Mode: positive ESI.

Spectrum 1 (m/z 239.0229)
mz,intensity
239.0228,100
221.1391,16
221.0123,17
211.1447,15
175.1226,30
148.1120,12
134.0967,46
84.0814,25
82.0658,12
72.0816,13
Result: Mass differences fit H2O to 221.0123. Retention time: 68 s.

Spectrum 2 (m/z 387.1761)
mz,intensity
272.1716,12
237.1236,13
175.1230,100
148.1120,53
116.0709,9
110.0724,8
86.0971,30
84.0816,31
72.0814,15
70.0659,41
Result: Tentative formulas, best first: C17H27N2O8+, score 0.41. Low-mass fragments fit 148.1120 C10H14N+, 116.0709 C5H10NO2+, 86.0971 C5H12N+, 84.0816 C5H10N+, 72.0814 C4H10N+, 70.0659 C4H8N+. Commonly read as 86.0971 (leucine or isoleucine immonium), 84.0816 (lysine or pipecolate immonium), 70.0659 (proline immonium), though other structures fit. Retention time: 71 s.

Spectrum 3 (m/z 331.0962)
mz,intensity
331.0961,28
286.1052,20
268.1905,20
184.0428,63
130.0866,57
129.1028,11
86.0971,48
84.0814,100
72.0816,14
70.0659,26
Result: Low-mass fragments fit 130.0866 C6H12NO2+, 129.1028 C6H13N2O+, 86.0971 C5H12N+, 84.0814 C5H10N+, 72.0816 C4H10N+, 70.0659 C4H8N+. Commonly read as 86.0971 (leucine or isoleucine immonium), 84.0814 (lysine or pipecolate immonium), 70.0659 (proline immonium), though other structures fit. Retention time: 72 s.

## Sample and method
Source: Rattus norvegicus
MS platform: Q Exactive
Strain: Sprague Dawley
Treatment: prebiotic diet (GOS and polydextrose)
Extract: methanol-water methanol-water (1:1)
Method: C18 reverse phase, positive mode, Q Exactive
Latitude and longitude as deposited: 42.06 N, 87.67 W
Time: time point 1
Material: feces
Dataset: ONR Primary - Stool and Plasma
